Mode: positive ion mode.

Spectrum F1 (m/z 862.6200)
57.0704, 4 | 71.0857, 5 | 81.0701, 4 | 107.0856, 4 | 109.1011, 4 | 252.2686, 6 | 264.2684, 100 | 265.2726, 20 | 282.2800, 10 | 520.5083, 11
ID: Tentatively the lipid Hex2Cer 34:1;O2 (C46H87NO13, [M+H]+). Estimated probability 0.69. It comes off at 6.0 min.
Peak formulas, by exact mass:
- 71.0857 = C5H11+
- 81.0701 = C6H9+
- 107.0856 = C8H11+
- 109.1011 = C8H13+
- 252.2686 = C17H34N+
- 264.2684 = C18H34N+
- 282.2800 = C18H36NO+
- 520.5083 = C34H66NO2+

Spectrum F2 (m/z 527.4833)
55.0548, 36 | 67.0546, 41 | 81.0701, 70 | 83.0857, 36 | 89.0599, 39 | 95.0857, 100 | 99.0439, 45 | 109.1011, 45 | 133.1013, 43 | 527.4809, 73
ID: Ion formula probably C36H63O2+. Estimated probability 0.53. It comes off at 6.0 min.
Peak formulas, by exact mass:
- 55.0548 = C4H7+
- 67.0546 = C5H7+
- 81.0701 = C6H9+
- 83.0857 = C6H11+
- 95.0857 = C7H11+
- 99.0439 = C5H7O2+
- 109.1011 = C8H13+
- 133.1013 = C10H13+
- 527.4809 = C36H63O2+ (precursor)

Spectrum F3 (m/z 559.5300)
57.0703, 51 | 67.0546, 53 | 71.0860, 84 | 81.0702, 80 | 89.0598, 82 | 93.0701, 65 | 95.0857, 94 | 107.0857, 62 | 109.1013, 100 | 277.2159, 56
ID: Small ions: 109.1013 C8H13+, 107.0857 C8H11+, 95.0857 C7H11+, 93.0701 C7H9+, 89.0598 C4H9O2+, 81.0702 C6H9+, 71.0860 C5H11+, 67.0546 C5H7+, 57.0703 C4H9+. Often a marker: 89.0598 (polyethylene glycol unit); isomers are possible. It comes off at 5.6 min.

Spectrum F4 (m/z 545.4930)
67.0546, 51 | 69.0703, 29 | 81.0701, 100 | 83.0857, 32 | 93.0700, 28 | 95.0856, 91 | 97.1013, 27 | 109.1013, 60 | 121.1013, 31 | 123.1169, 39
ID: Tentatively the lipid FA 36:3;O2 (C36H66O4, [M+H-H2O]+). Estimated probability 0.57. It comes off at 6.0 min.
Peak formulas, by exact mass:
- 67.0546 = C5H7+
- 69.0703 = C5H9+
- 81.0701 = C6H9+
- 83.0857 = C6H11+
- 93.0700 = C7H9+
- 95.0856 = C7H11+
- 97.1013 = C7H13+
- 109.1013 = C8H13+
- 121.1013 = C9H13+
- 123.1169 = C9H15+

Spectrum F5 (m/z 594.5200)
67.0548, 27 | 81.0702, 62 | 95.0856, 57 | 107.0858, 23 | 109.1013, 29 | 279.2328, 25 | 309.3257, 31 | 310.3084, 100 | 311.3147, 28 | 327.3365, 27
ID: Small ions: 109.1013 C8H13+, 107.0858 C8H11+, 95.0856 C7H11+, 81.0702 C6H9+, 67.0548 C5H7+. Formula candidates: C35H68N3O4+ (score 0.08, explains 95%). It comes off at 5.9 min.

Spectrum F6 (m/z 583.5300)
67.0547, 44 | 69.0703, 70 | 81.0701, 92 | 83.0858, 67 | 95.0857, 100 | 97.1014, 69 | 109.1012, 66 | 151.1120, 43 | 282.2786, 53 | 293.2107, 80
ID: Ion formula probably C36H71O5+. Estimated probability 0.55. It comes off at 5.8 min.
Peak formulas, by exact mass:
- 67.0547 = C5H7+
- 69.0703 = C5H9+
- 81.0701 = C6H9+
- 83.0858 = C6H11+
- 95.0857 = C7H11+
- 97.1014 = C7H13+
- 109.1012 = C8H13+
- 151.1120 = C10H15O+
- 293.2107 = C18H29O3+

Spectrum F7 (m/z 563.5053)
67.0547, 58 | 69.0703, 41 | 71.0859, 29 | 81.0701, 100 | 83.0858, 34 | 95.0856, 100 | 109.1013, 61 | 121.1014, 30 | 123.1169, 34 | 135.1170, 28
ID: Ion formula probably C36H67O4+. Estimated probability 0.55. It comes off at 5.6 min.
Peak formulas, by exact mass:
- 67.0547 = C5H7+
- 69.0703 = C5H9+
- 71.0859 = C5H11+
- 81.0701 = C6H9+
- 83.0858 = C6H11+
- 95.0856 = C7H11+
- 109.1013 = C8H13+
- 121.1014 = C9H13+
- 123.1169 = C9H15+
- 135.1170 = C10H15+

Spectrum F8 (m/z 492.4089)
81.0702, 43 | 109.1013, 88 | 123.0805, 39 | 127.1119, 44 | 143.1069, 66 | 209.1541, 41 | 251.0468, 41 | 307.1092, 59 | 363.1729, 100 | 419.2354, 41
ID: C30H54NO4+; most likely C30H50O4 as [M+NH4]+. No structure assigned. Estimated probability 0.83. It comes off at 5.7 min.
Peak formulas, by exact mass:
- 81.0702 = C6H9+
- 109.1013 = C8H13+
- 123.0805 = C8H11O+
- 127.1119 = C8H15O+
- 143.1069 = C8H15O2+
- 209.1541 = C13H21O2+

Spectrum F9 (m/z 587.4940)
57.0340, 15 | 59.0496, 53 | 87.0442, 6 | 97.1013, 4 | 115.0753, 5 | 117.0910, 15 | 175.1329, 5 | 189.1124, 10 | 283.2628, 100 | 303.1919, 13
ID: Small ions: 87.0442 C4H7O2+, 59.0496 C3H7O+, 57.0340 C3H5O+. It comes off at 6.4 min.

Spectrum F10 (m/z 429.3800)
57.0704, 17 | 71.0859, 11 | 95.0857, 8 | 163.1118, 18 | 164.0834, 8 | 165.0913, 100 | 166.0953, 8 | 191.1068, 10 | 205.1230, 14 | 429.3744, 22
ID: Small ions: 95.0857 C7H11+, 71.0859 C5H11+, 57.0704 C4H9+. Formula candidates: C23H49N4O3+ (score 0.08, explains 88%). It comes off at 6.1 min.

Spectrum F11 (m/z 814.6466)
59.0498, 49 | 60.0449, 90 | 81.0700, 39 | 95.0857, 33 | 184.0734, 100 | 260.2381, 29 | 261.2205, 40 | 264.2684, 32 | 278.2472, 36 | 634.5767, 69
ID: Small ions: 95.0857 C7H11+, 81.0700 C6H9+, 60.0449 C2H6NO+, 59.0498 C3H7O+. It comes off at 6.1 min.

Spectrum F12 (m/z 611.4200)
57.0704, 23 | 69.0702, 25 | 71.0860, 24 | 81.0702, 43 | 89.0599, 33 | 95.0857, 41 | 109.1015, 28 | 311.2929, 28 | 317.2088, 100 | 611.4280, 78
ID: Small ions: 109.1015 C8H13+, 95.0857 C7H11+, 89.0599 C4H9O2+, 81.0702 C6H9+, 71.0860 C5H11+, 69.0702 C5H9+, 57.0704 C4H9+. Often a marker: 89.0599 (polyethylene glycol unit); isomers are possible. It comes off at 5.6 min.

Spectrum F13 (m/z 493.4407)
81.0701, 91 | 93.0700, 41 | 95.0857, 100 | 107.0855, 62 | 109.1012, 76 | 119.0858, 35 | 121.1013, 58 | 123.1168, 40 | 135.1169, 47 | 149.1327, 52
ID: Formula candidates: C35H57O+ (score 0.88, explains 97%). Assuming C35H57O+: fragments: 149.1327 C11H17+, 135.1169 C10H15+, 123.1168 C9H15+, 121.1013 C9H13+, 119.0858 C9H11+, 109.1012 C8H13+, 107.0855 C8H11+, 95.0857 C7H11+, 93.0700 C7H9+, 81.0701 C6H9+. It comes off at 6.0 min.

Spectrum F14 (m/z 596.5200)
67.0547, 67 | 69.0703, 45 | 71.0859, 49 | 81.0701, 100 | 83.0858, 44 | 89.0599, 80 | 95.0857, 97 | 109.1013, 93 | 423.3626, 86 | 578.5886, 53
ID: Small ions: 109.1013 C8H13+, 95.0857 C7H11+, 89.0599 C4H9O2+, 83.0858 C6H11+, 81.0701 C6H9+, 71.0859 C5H11+, 69.0703 C5H9+, 67.0547 C5H7+. Often a marker: 89.0599 (polyethylene glycol unit); isomers are possible. It comes off at 5.8 min.

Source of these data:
Species: Homo sapiens
MS platform: Q Exactive
Study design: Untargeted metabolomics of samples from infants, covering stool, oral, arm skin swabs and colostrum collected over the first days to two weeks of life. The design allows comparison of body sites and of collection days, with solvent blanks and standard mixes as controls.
Run details: time: day 6; material: feces; extract: ethanol-water (9:1); method: C18 reverse phase, positive ESI, Q Exactive
